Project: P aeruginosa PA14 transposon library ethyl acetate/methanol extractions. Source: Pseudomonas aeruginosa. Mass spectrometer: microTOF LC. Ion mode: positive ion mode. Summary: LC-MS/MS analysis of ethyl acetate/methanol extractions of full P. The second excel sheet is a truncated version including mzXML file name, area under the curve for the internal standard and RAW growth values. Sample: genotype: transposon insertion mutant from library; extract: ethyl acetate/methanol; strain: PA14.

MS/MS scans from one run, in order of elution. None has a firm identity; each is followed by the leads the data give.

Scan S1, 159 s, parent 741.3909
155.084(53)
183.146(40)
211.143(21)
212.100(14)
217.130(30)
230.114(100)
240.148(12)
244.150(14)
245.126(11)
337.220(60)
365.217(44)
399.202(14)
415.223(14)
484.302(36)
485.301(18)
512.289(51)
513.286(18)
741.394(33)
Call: Tentative composition C36H53N8O9+. A better scan would help confirm this. Confidence 0.52.
Fragment ions: m/z 741.394 precursor; m/z 244.150 C8H18N7O2+; m/z 217.130 C8H17N4O3+; m/z 155.084 C12H11+
Chance of each structure for C36H52N8O9 [M+H]+: 0.28 CCC(C)C(NC(=O)C1CCCN1C(=O)CNC(=O)C1CCCN1C(=O)C(N)Cc1ccccc1)C(=O)N1CCCC1C(=O)NC(CC(N)=O)C(=O)O; 0.72 something else

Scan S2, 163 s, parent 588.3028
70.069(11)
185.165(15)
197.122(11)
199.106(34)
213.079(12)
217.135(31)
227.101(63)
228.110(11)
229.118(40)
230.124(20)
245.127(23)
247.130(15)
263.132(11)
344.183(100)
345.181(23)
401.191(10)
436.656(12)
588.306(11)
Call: C29H42N5O8+; most likely C29H41N5O8 as [M+H]+. No structure assigned. A better scan would help confirm this. Confidence 0.86.
Fragment ions: m/z 588.306 precursor; m/z 401.191 C18H29N2O8+; m/z 263.132 C16H15N4+; m/z 247.130 C10H19N2O5+; m/z 229.118 C10H17N2O4+; m/z 227.101 C10H15N2O4+; m/z 217.135 C13H17N2O+; m/z 197.122 C5H17N4O4+; m/z 185.165 C10H21N2O+

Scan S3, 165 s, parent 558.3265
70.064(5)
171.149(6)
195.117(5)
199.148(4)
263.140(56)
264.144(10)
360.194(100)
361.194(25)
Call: [M+H]+ of C29H43N5O6; probably CC(C)C(N)C(=O)NC(C(=O)N1CCCC1C(=O)N1CCCC1C(=O)NC(Cc1ccccc1)C(=O)O)C(C)C or a near isomer. Confidence 0.77.
Fragment ions: m/z 360.194 C19H26N3O4+; m/z 263.140 C14H19N2O3+; m/z 199.148 C15H19+; m/z 195.117 C15H15+; m/z 171.149 C9H19N2O+; m/z 70.064 C4H8N+
Chance of each structure for C29H43N5O6 [M+H]+: 0.77 CC(C)C(N)C(=O)NC(C(=O)N1CCCC1C(=O)N1CCCC1C(=O)NC(Cc1ccccc1)C(=O)O)C(C)C; 0.23 something else

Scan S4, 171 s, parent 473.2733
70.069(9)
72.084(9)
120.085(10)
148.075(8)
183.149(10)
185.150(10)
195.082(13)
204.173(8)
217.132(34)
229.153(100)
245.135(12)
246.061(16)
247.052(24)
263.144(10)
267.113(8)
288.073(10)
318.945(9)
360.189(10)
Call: C25H37N4O5+; most likely C25H36N4O5 as [M+H]+. No structure assigned. A better scan would help confirm this. Confidence 0.75.
Fragment ions: m/z 360.189 C19H26N3O4+; m/z 267.113 C16H15N2O2+; m/z 263.144 C19H19O+; m/z 245.135 C19H17+; m/z 229.153 C11H21N2O3+; m/z 217.132 C13H17N2O+; m/z 204.173 C14H22N+; m/z 195.082 C14H11O+; m/z 183.149 C10H19N2O+; m/z 148.075 C9H10NO+
Chance of each structure for C25H36N4O5 [M+H]+: 0.14 CCC(C)C(NC(=O)C1CCCN1C(=O)C(Cc1ccccc1)NC(=O)C1CCCN1)C(=O)O (in silico); 0.86 something else

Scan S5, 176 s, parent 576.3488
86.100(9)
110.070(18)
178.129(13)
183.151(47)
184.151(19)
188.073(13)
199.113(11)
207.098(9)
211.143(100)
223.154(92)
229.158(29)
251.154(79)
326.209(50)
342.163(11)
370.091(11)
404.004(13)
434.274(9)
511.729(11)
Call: C28H46N7O6+; most likely C28H45N7O6 as [M+H]+. No structure assigned. Confidence 0.88.
Fragment ions: m/z 342.163 C15H24N3O6+; m/z 251.154 C17H19N2+; m/z 229.158 C16H21O+; m/z 211.143 C11H19N2O2+; m/z 183.151 C10H19N2O+; m/z 178.129 C5H16N5O2+; m/z 110.070 C5H8N3+
Chance of each structure for C28H45N7O6 [M+H]+: 0.18 CC(C)CC(NC(=O)C1CCCN1C(=O)C(CC(C)C)NC(=O)C(N)Cc1cnc[nH]1)C(=O)N1CCCC1C(=O)O; 0.07 CCC(C)C(NC(=O)C(N)Cc1cnc[nH]1)C(=O)N1CCCC1C(=O)NC(CC(C)C)C(=O)N1CCCC1C(=O)O (in silico); 0.05 CCC(C)C(NC(=O)C1CCCN1C(=O)C(NC(=O)C(N)Cc1cnc[nH]1)C(C)CC)C(=O)N1CCCC1C(=O)O (in silico); 0.03 CC(C)CC(N)C(=O)NC(Cc1cnc[nH]1)C(=O)N1CCCC1C(=O)NC(CC(C)C)C(=O)N1CCCC1C(=O)O (in silico); 0.67 something else

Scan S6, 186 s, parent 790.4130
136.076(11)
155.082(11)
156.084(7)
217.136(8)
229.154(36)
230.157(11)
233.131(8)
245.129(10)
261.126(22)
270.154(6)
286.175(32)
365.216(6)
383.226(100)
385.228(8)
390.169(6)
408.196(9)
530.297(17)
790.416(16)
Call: [M+H]+ of C41H55N7O9; a weak lead is CCC(C)C(NC(=O)C1CCCN1C(=O)CNC(=O)C1CCCN1C(=O)C(Cc1ccccc1)NC(=O)C1CCCN1C(=O)C(N)Cc1ccc(O)cc1)C(=O)O or something close to it. Confidence 0.59.
Fragment ions: m/z 790.416 precursor; m/z 245.129 C14H17N2O2+; m/z 229.154 C11H21N2O3+; m/z 217.136 C13H17N2O+; m/z 155.082 C7H11N2O2+; m/z 136.076 C8H10NO+
Chance of each structure for C41H55N7O9 [M+H]+: 0.59 CCC(C)C(NC(=O)C1CCCN1C(=O)CNC(=O)C1CCCN1C(=O)C(Cc1ccccc1)NC(=O)C1CCCN1C(=O)C(N)Cc1ccc(O)cc1)C(=O)O; 0.03 CC(C)CC(NC(=O)C1CCCN1C(=O)CNC(=O)C1CCCN1C(=O)C(Cc1ccccc1)NC(=O)C1CCCN1C(=O)C(N)Cc1ccc(O)cc1)C(=O)O (in silico); 0.38 something else

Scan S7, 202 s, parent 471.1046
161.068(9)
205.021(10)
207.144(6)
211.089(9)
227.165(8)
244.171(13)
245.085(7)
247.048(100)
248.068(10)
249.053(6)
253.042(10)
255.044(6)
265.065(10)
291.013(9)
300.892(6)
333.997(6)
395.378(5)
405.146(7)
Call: Composition C26H16N4NaO4+; not identified further. A better scan would help confirm this. Confidence 0.92.
Fragment ions: m/z 205.021 C7H6N2NaO4+

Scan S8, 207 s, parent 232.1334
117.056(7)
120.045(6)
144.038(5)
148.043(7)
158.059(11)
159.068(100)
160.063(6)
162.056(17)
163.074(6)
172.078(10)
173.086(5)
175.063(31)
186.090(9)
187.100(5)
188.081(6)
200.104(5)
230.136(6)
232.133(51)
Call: Tentative composition C14H18NO2+. A better scan would help confirm this. Confidence 0.73.
Fragment ions: m/z 232.133 precursor; m/z 186.090 C12H12NO+; m/z 172.078 C11H10NO+; m/z 163.074 C10H11O2+; m/z 162.056 C9H8NO2+; m/z 158.059 C10H8NO+; m/z 120.045 C7H6NO+
Chance of each structure for C14H17NO2 [M+H]+: 0.32 1-hydroxy-2-pentylquinolin-4-one, CCCCCc1cc(=O)c2ccccc2n1O; 0.68 something else

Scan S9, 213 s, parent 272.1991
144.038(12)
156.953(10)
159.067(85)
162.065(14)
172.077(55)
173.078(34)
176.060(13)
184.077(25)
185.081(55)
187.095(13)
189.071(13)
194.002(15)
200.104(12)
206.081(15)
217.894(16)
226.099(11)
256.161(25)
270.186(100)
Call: Tentative composition C18H26NO+. A better scan would help confirm this.

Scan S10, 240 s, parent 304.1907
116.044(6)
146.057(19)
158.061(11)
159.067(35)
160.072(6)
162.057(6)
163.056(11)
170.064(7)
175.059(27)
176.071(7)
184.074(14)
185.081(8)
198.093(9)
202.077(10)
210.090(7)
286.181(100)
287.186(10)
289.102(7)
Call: Tentative composition C18H26NO3+. Confidence 0.74.
Fragment ions: m/z 286.181 C18H24NO2+; m/z 176.071 C10H10NO2+; m/z 163.056 C13H7+; m/z 162.057 C9H8NO2+; m/z 158.061 C10H8NO+

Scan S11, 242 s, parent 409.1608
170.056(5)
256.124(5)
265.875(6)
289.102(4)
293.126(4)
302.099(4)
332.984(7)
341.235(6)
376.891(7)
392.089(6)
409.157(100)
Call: Tentative composition C22H26NaO6+. A better scan would help confirm this.

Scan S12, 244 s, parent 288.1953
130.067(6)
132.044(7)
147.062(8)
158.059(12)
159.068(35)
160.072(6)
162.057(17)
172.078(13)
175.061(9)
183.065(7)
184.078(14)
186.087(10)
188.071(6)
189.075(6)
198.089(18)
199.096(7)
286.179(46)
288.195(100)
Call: Composition C18H26NO2+; not identified further.

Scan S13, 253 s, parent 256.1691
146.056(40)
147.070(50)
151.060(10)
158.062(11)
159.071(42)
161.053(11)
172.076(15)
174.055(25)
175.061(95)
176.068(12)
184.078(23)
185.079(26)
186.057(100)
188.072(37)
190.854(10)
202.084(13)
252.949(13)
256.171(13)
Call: Tentative composition C17H22NO+. A better scan would help confirm this. Some main peaks are unassigned, so the spectrum may be mixed.

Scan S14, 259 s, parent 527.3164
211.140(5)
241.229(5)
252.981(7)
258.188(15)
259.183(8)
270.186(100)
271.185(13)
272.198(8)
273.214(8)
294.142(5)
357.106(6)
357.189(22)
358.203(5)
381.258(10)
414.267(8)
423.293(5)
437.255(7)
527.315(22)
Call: [M+Na]+ of C26H48O9; a weak lead is Rha-C10-C10, CCCCCCCC(CC(=O)O)OC(=O)CC(CCCCCCC)OC1OC(C)C(O)C(O)C1O or something close to it. A better scan would help confirm this. Confidence 0.63.
Fragment ions: m/z 527.315 precursor; m/z 423.293 C21H43O8+; m/z 381.258 C20H38NaO5+; m/z 271.185 C13H28NaO4+
Chance of each structure for C26H48O9 [M+Na]+: 0.33 Rha-C10-C10, CCCCCCCC(CC(=O)O)OC(=O)CC(CCCCCCC)OC1OC(C)C(O)C(O)C1O; 0.67 something else

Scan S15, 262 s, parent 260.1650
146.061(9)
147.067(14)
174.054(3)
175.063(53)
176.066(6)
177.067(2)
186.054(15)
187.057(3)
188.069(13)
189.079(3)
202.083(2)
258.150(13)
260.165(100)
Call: C16H22NO2+; most likely C16H21NO2 as [M+H]+. No structure assigned. Confidence 0.78.
Fragment ions: m/z 260.165 precursor; m/z 188.069 C11H10NO2+; m/z 174.054 C10H8NO2+; m/z 146.061 C9H8NO+
Chance of each structure for C16H21NO2 [M+H]+: 0.38 2-heptyl-3-hydroxy-4(1H)-Quinolone, CCCCCCCc1nc2ccccc2c(O)c1O; 0.62 something else
